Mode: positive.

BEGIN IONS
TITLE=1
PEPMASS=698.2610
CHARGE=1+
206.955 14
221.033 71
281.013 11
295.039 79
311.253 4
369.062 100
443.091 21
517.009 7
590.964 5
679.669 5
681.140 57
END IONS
Reads as siloxane background ion. A better scan would help confirm this. Confidence 0.93. Elutes at 4139 s.

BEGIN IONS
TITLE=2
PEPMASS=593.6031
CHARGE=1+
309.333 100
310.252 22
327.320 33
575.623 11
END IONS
Best ion formula, uncertain: C38H77N2O2+. Much of the strong signal is not assigned to this ion. Elutes at 4121 s.

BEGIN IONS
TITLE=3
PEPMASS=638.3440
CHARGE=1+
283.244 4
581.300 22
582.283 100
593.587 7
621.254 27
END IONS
Best ion formula, uncertain: C33H54NO7P2+. This ion alone may not settle the call. Elutes at 4123 s.

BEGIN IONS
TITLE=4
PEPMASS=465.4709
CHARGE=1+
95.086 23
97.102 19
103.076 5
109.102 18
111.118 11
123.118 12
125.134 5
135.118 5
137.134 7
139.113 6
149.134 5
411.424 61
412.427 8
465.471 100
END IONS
Candidate ion formulas, none certain: C31H61O2+ (95% of fragment height). Under C31H61O2+: fragments: 411.424 C27H55O2+, 149.134 C11H17+, 139.113 C9H15O+, 137.134 C10H17+, 135.118 C10H15+, 125.134 C9H17+, 123.118 C9H15+, 111.118 C8H15+, 109.102 C8H13+, 103.076 C5H11O2+, 97.102 C7H13+, 95.086 C7H11+. Elutes at 4122 s.

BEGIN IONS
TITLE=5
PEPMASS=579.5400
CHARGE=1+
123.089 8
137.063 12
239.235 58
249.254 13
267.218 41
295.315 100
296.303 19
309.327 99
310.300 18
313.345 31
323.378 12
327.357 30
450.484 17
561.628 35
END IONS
Composition C37H71O4+; not identified further. A better scan would help confirm this. Elutes at 4144 s.

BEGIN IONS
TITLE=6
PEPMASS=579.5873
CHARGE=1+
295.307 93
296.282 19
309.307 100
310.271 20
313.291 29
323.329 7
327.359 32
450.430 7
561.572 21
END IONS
Best ion formula, uncertain: C37H75N2O2+. Much of the strong signal is not assigned to this ion. Elutes at 4078 s.

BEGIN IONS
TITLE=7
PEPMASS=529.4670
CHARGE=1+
147.045 19 C9H7O2+
165.056 100 C9H9O3+
203.108 19 C13H15O2+
221.119 67 C13H17O3+
235.171 4 C15H23O2+
259.172 41 C17H23O2+
END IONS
Tentatively CCCCCCCCCCCCCCCCCCOC(=O)C=Cc1cc(C(C)(C)C)c(O)c(C(C)(C)C)c1 or a related isomer (C35H60O3, [M+H]+). Confidence 0.70. Elutes at 4145 s.
Ranked candidates for C35H60O3 [M+H]+: CCCCCCCCCCCCCCCCCCOC(=O)C=Cc1cc(C(C)(C)C)c(O)c(C(C)(C)C)c1, p=0.70 | something else, p=0.30

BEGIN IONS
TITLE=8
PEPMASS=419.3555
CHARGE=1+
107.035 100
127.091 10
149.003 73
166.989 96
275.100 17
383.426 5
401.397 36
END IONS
Composition C27H47O3+; not identified further. A better scan would help confirm this. Much of the strong signal is not assigned to this ion. Elutes at 4100 s.

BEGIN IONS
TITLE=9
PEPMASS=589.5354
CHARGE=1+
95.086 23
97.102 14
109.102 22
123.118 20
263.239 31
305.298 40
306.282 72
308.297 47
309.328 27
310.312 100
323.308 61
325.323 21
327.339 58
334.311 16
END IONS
Candidate ion formulas, none certain: C37H69N2O3+ (84% of fragment height). Top candidate: [M+H]+ of C37H68N2O3. Under C37H69N2O3+: fragment formulas: 327.339 C20H43N2O+, 325.323 C20H41N2O+, 323.308 C20H39N2O+, 310.312 C20H40NO+, 309.328 C20H41N2+, 308.297 C20H38NO+, 306.282 C20H36NO+, 305.298 C20H37N2+, 263.239 C18H31O+, 123.118 C9H15+, 109.102 C8H13+, 97.102 C7H13+, 95.086 C7H11+. Elutes at 4108 s.

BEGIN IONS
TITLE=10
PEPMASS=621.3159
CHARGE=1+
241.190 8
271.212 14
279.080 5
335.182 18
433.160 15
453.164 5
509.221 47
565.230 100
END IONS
Composition C33H51O7P2+; not identified further. A better scan would help confirm this. Much of the strong signal is not assigned to this ion. Elutes at 4085 s.

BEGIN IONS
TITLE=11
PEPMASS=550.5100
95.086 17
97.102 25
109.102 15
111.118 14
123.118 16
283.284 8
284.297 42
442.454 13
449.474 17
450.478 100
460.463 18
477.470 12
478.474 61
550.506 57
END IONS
Small ions: 123.118 C9H15+, 111.118 C8H15+, 109.102 C8H13+, 97.102 C7H13+, 95.086 C7H11+. Elutes at 4099 s.

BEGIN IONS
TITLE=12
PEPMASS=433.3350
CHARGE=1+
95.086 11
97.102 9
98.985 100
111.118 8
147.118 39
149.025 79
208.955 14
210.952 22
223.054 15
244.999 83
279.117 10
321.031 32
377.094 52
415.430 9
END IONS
Small ions: 147.118 C11H15+, 111.118 C8H15+, 97.102 C7H13+, 95.086 C7H11+. Elutes at 4088 s.

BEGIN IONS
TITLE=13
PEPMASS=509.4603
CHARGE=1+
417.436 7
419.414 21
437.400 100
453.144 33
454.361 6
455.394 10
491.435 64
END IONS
Best ion formula, uncertain: C32H61O4+. A better scan would help confirm this. Much of the strong signal is not assigned to this ion. Elutes at 4106 s.

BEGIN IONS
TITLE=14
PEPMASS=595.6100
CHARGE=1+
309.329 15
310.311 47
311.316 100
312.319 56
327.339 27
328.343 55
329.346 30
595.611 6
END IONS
Best ion formula, uncertain: C38H77N2O2+. What was isolated is the M+2 isotope of that ion. Elutes at 4127 s.

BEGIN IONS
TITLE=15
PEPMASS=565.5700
281.298 45 C18H37N2+
282.281 86 C18H36NO+
299.308 100 C18H39N2O+
309.329 43 C20H41N2+
310.313 87 C20H40NO+
327.340 98 C20H43N2O+
565.574 37 C36H73N2O2+ (precursor)
END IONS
[M+H]+ of C36H72N2O2; probably N-[2-(hexadecanoylamino)ethyl]octadecanamide, CCCCCCCCCCCCCCCCCC(=O)NCCNC(=O)CCCCCCCCCCCCCCC or a near isomer. Confidence 0.72. Elutes at 4110 s.
Ranked candidates for C36H72N2O2 [M+H]+: N-[2-(hexadecanoylamino)ethyl]octadecanamide, CCCCCCCCCCCCCCCCCC(=O)NCCNC(=O)CCCCCCCCCCCCCCC, p=0.72 | something else, p=0.28

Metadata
Species: Mus musculus
Acquired on: LTQ Orbitrap Velos
Preparation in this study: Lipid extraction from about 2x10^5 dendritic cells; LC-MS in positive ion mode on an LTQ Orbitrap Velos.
Material: dendritic cells
Time: 0 h
Method: lipidomics, positive mode, LTQ Orbitrap Velos
Treatment: untreated
Data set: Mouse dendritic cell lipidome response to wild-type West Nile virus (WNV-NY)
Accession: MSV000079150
